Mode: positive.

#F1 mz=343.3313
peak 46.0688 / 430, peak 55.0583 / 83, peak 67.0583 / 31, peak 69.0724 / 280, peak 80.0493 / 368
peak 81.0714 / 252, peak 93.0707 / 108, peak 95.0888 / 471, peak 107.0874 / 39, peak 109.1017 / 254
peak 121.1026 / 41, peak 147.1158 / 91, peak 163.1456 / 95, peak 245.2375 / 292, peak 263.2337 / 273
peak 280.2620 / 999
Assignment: Fragments with one fitting formula: 109.1017 C8H13+, 93.0707 C7H9+, 81.0714 C6H9+. Formula: undetermined. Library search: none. Elutes at 6.8 min.

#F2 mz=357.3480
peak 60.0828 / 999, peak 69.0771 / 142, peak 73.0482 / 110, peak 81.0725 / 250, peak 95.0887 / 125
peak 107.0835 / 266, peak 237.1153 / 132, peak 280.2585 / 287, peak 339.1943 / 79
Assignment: Best ion formula, uncertain: C21H45N2O2+. A better scan would help confirm this. Much of the strong signal is not assigned to this ion. Elutes at 6.8 min.

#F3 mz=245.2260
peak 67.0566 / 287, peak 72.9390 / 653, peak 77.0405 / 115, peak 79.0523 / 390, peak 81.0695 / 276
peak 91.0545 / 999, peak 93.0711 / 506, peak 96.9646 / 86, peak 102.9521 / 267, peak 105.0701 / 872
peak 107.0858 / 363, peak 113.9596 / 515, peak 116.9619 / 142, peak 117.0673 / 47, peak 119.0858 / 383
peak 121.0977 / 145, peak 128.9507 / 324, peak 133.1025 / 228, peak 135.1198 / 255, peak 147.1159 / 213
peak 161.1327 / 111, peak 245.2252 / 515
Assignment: Best ion formula, uncertain: C18H29+. This ion alone may not settle the call. Elutes at 6.8 min.
Peak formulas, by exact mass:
- m/z 81.0695 C6H9+
- m/z 91.0545 C7H7+
- m/z 93.0711 C7H9+
- m/z 105.0701 C8H9+
- m/z 107.0858 C8H11+
- m/z 119.0858 C9H11+
- m/z 133.1025 C10H13+
- m/z 147.1159 C11H15+
- m/z 161.1327 C12H17+
- m/z 245.2252 C18H29+ (precursor)

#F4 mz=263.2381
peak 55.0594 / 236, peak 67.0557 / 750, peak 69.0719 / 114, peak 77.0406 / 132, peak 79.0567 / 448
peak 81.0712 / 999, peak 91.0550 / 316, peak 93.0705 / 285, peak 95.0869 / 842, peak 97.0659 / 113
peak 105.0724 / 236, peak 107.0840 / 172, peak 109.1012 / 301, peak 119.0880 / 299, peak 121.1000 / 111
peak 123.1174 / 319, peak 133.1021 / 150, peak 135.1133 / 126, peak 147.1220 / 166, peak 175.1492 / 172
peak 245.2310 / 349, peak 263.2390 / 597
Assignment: Best ion formula, uncertain: C18H31O+. Elutes at 6.8 min.
Peak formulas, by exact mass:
- m/z 67.0557 C5H7+
- m/z 81.0712 C6H9+
- m/z 91.0550 C7H7+
- m/z 93.0705 C7H9+
- m/z 95.0869 C7H11+
- m/z 97.0659 C6H9O+
- m/z 109.1012 C8H13+
- m/z 121.1000 C9H13+
- m/z 123.1174 C9H15+
- m/z 133.1021 C10H13+
- m/z 175.1492 C13H19+
- m/z 263.2390 C18H31O+ (precursor)

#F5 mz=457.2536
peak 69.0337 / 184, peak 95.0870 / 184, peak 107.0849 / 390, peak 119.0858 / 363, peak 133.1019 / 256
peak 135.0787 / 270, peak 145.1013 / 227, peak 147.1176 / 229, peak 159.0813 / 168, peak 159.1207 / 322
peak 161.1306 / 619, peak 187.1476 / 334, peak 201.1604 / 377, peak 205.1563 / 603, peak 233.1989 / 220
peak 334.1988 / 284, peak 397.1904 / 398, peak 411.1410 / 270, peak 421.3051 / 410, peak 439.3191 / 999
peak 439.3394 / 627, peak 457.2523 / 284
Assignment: Fragments with one fitting formula: 147.1176 C11H15+, 133.1019 C10H13+, 119.0858 C9H11+, 95.0870 C7H11+. Formula: undetermined. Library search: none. Elutes at 6.9 min.

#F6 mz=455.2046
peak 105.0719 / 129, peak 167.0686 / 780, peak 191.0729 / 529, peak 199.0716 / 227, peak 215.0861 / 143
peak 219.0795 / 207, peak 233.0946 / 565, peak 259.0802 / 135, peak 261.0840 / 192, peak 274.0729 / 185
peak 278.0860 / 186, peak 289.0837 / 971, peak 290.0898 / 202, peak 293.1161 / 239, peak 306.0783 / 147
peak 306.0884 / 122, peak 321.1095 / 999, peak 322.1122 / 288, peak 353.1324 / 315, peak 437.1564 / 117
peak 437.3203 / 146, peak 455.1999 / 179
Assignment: Best ion formula, uncertain: C26H31O7+. A better scan would help confirm this. Much of the strong signal is not assigned to this ion. Elutes at 6.9 min.

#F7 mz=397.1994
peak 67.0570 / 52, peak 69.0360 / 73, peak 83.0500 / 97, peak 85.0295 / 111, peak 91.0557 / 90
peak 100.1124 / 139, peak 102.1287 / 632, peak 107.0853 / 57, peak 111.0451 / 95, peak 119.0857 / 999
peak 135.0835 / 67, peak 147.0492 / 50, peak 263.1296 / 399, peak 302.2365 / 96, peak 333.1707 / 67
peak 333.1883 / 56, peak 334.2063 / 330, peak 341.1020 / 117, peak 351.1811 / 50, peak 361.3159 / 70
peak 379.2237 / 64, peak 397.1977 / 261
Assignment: Best ion formula, uncertain: C24H29O5+. A better scan would help confirm this. Elutes at 6.9 min.
Chance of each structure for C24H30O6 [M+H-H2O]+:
- Dimethyldibenzylidene sorbitol, Cc1ccc(C2OC3COC(c4ccc(C)c(C)c4)OC3C(C(O)CO)O2)cc1C: 0.11
- something else: 0.89
Peak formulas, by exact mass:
- m/z 83.0500 C5H7O+
- m/z 85.0295 C4H5O2+
- m/z 91.0557 C7H7+
- m/z 107.0853 C8H11+
- m/z 111.0451 C6H7O2+
- m/z 119.0857 C9H11+
- m/z 263.1296 C15H19O4+
- m/z 333.1707 C19H25O5+
- m/z 333.1883 C23H25O2+
- m/z 397.1977 C24H29O5+ (precursor)

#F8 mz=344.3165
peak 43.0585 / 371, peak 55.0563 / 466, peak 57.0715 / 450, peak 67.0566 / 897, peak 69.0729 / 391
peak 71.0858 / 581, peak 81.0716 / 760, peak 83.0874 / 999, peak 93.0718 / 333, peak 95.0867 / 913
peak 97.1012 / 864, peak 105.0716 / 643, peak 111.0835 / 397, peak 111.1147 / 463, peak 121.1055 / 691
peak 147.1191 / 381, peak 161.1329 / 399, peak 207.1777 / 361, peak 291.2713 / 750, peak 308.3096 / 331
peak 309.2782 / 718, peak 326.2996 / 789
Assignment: Best ion formula, uncertain: C20H42NO3+. A better scan would help confirm this. Much of the strong signal is not assigned to this ion. Elutes at 6.9 min.

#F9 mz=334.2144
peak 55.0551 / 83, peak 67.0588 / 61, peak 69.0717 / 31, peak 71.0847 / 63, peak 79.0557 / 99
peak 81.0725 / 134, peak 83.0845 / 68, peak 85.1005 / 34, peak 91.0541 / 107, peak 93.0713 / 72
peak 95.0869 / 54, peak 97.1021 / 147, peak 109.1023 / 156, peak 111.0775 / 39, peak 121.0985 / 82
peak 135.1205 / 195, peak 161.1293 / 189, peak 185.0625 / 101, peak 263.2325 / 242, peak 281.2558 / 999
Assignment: Fragments with one fitting formula: 109.1023 C8H13+, 97.1021 C7H13+, 95.0869 C7H11+, 93.0713 C7H9+, 83.0845 C6H11+, 79.0557 C6H7+, 71.0847 C5H11+, 55.0551 C4H7+. Formula: undetermined. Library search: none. Elutes at 6.9 min.

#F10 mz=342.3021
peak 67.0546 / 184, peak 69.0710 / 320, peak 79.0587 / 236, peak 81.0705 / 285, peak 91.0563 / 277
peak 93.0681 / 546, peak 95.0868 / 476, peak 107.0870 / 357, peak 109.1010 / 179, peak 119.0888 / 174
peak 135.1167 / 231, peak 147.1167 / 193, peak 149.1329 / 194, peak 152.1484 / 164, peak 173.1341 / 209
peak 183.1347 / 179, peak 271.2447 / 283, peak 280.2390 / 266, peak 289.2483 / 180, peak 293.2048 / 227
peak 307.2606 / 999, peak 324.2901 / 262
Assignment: Best ion formula, uncertain: C20H40NO3+. Elutes at 6.9 min.

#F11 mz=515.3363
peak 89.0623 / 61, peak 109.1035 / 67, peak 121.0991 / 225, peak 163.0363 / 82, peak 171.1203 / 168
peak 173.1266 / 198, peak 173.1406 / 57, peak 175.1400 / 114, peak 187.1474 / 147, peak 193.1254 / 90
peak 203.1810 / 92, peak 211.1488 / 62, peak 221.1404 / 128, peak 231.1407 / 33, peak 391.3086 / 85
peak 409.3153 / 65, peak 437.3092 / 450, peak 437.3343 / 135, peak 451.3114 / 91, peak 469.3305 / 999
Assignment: Best ion formula, uncertain: C31H47O6+. Elutes at 6.9 min.
Peak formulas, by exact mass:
- m/z 187.1474 C14H19+
- m/z 203.1810 C15H23+
- m/z 211.1488 C16H19+
- m/z 437.3092 C29H41O3+
- m/z 469.3305 C30H45O4+

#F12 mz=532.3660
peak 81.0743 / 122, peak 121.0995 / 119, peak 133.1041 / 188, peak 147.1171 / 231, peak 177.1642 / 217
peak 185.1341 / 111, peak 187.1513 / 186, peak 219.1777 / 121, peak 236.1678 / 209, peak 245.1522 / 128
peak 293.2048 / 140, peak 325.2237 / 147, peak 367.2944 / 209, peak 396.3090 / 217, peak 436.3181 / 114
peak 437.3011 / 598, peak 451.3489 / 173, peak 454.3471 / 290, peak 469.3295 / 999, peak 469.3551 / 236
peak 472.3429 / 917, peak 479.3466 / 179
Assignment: Mass differences fit C2H4O2 to 472.3429. Formula: undetermined. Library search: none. Elutes at 6.9 min.

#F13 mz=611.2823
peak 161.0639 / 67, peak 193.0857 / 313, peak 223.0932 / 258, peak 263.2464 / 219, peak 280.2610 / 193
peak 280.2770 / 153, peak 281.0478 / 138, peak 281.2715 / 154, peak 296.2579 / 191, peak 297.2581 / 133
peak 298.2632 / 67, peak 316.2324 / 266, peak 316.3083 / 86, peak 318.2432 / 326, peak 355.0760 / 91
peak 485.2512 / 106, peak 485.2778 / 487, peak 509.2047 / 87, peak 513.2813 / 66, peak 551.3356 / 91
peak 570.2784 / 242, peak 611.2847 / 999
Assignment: Likely formula C32H44O10 ([M+Na]+, ion C32H44NaO10+). This ion alone may not settle the call. Elutes at 7.0 min.
Peak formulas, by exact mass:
- m/z 223.0932 C10H16NaO4+
- m/z 611.2847 C32H44NaO10+ (precursor)

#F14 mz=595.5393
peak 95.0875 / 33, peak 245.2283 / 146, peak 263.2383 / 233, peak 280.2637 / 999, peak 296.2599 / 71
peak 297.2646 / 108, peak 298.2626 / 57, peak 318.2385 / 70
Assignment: Best ion formula, uncertain: C36H71N2O4+. Elutes at 7.0 min.
Peak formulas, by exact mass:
- m/z 245.2283 C18H29+
- m/z 263.2383 C18H31O+
- m/z 280.2637 C18H34NO+
- m/z 296.2599 C18H34NO2+

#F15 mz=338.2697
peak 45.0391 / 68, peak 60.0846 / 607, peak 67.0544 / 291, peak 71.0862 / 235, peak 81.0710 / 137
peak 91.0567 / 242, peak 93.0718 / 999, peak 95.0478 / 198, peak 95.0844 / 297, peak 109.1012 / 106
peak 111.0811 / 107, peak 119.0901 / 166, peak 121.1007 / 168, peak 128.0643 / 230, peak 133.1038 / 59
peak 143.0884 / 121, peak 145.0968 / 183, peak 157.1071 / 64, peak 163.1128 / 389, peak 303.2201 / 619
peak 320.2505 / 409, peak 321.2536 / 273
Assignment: Likely formula C20H32O3 ([M+NH4]+, ion C20H36NO3+). Elutes at 7.0 min.

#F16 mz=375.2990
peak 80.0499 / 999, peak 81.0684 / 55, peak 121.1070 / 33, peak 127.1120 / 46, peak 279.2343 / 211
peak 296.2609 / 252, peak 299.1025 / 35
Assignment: Likely formula C23H38N2O2 ([M+H]+, ion C23H39N2O2+). Elutes at 7.0 min.
Peak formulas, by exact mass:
- m/z 80.0499 C5H6N+
- m/z 127.1120 C8H15O+
- m/z 279.2343 C18H31O2+
- m/z 296.2609 C18H34NO2+

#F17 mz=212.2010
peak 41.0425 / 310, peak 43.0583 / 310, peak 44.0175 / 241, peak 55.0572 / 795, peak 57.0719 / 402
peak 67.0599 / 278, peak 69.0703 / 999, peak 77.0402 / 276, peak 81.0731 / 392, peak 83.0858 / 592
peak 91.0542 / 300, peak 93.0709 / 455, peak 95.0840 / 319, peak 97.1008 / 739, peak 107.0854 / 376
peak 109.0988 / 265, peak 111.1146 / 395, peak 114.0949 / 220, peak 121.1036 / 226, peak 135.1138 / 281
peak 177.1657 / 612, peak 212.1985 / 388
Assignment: Likely formula C13H25NO ([M+H]+, ion C13H26NO+). A better scan would help confirm this. Elutes at 7.0 min.
Chance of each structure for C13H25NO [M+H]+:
- N-Ethyl-4-menthane-3-carboxamide, CCNC(=O)C1CC(C)CCC1C(C)C: 0.12
- something else: 0.88
Peak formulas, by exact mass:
- m/z 69.0703 C5H9+
- m/z 77.0402 C6H5+
- m/z 83.0858 C6H11+
- m/z 91.0542 C7H7+
- m/z 93.0709 C7H9+
- m/z 97.1008 C7H13+
- m/z 107.0854 C8H11+
- m/z 177.1657 C13H21+

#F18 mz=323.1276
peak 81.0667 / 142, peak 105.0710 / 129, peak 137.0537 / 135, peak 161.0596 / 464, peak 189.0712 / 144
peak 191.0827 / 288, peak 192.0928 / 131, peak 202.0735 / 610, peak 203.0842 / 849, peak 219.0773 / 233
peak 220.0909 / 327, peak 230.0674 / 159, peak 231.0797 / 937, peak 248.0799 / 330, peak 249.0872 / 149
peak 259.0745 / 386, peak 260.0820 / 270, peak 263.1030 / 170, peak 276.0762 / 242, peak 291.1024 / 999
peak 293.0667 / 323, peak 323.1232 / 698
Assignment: Mass differences fit CH4O to 291.1024. Fragments with one fitting formula: 105.0710 C8H9+. Formula: undetermined. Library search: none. Elutes at 7.0 min.

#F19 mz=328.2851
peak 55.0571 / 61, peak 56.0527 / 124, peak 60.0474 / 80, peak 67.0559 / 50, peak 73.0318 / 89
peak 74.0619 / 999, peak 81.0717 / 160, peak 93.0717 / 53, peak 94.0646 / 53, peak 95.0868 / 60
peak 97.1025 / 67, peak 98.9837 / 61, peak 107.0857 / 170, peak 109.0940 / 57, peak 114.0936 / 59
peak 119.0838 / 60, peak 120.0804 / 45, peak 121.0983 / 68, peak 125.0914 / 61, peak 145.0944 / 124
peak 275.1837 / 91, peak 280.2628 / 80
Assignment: Composition C19H38NO3+; not identified further. A better scan would help confirm this. Much of the strong signal is not assigned to this ion. Elutes at 7.0 min.

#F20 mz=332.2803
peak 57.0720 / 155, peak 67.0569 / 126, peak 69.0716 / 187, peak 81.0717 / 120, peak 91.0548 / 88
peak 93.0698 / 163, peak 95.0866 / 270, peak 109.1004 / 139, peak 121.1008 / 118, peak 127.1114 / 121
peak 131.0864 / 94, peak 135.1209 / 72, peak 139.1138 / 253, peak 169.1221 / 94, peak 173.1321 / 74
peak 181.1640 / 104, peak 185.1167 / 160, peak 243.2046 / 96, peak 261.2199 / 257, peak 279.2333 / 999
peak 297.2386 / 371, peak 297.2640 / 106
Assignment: Likely formula C18H34O4 ([M+NH4]+, ion C18H38NO4+). Elutes at 7.0 min.
Peak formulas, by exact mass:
- m/z 91.0548 C7H7+
- m/z 93.0698 C7H9+
- m/z 95.0866 C7H11+
- m/z 109.1004 C8H13+
- m/z 121.1008 C9H13+
- m/z 127.1114 C8H15O+
- m/z 131.0864 C10H11+
- m/z 169.1221 C10H17O2+
- m/z 173.1321 C13H17+
- m/z 261.2199 C18H29O+
- m/z 279.2333 C18H31O2+

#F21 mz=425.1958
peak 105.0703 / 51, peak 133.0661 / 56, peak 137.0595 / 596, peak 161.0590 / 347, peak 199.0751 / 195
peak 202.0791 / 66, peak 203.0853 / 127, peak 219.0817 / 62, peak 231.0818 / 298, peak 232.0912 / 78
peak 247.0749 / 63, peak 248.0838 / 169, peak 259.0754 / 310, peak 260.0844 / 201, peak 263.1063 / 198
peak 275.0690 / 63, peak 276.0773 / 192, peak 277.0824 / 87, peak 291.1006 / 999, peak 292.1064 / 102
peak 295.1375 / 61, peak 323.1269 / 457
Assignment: Likely formula C25H28O6 ([M+H]+, ion C25H29O6+). Class: 2-arylbenzofuran flavonoids. Elutes at 7.0 min.
Chance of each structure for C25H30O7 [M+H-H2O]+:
- COc1cc(C2Oc3c(OC)cc(C=CCO)cc3C2COC(=O)CC(C)C)ccc1O (in silico): 0.11
- something else: 0.89
Peak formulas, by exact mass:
- m/z 105.0703 C8H9+
- m/z 133.0661 C9H9O+
- m/z 137.0595 C8H9O2+
- m/z 161.0590 C10H9O2+
- m/z 199.0751 C13H11O2+
- m/z 203.0853 C16H11+
- m/z 219.0817 C16H11O+
- m/z 231.0818 C17H11O+
- m/z 247.0749 C17H11O2+
- m/z 263.1063 C18H15O2+
- m/z 291.1006 C19H15O3+
- m/z 323.1269 C20H19O4+

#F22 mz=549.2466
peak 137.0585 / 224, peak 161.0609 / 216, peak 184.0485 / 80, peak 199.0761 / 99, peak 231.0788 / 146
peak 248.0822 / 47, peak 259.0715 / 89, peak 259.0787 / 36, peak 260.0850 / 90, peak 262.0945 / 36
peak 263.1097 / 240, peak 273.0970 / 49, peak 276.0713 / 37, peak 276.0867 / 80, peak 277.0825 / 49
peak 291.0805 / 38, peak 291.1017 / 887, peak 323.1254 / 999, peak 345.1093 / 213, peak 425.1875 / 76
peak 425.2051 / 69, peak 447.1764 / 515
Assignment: [M+Na]+ of C30H38O8, probably COc1cc(C2Oc3c(OC)cc(C=CCOC(=O)CC(C)C)cc3C2COC(=O)CC(C)C)ccc1O. Elutes at 7.0 min.
Chance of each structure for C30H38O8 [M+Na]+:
- COc1cc(C2Oc3c(OC)cc(C=CCOC(=O)CC(C)C)cc3C2COC(=O)CC(C)C)ccc1O: 0.73
- something else: 0.27
Peak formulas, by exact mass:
- m/z 137.0585 C6H10NaO2+
- m/z 161.0609 C10H9O2+
- m/z 199.0761 C13H11O2+
- m/z 231.0788 C15H12NaO+
- m/z 259.0715 C16H12NaO2+
- m/z 277.0825 C16H14NaO3+
- m/z 323.1254 C18H20NaO4+
- m/z 345.1093 C20H18NaO4+
- m/z 447.1764 C25H28NaO6+

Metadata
Source given for the study: unidentified soil organisms
Mass spectrometer: TripleTOF 5600
Run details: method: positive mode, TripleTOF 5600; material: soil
Dataset: Nitrogen deposition soil samples
Tags: untargeted soil metabolomics
Repository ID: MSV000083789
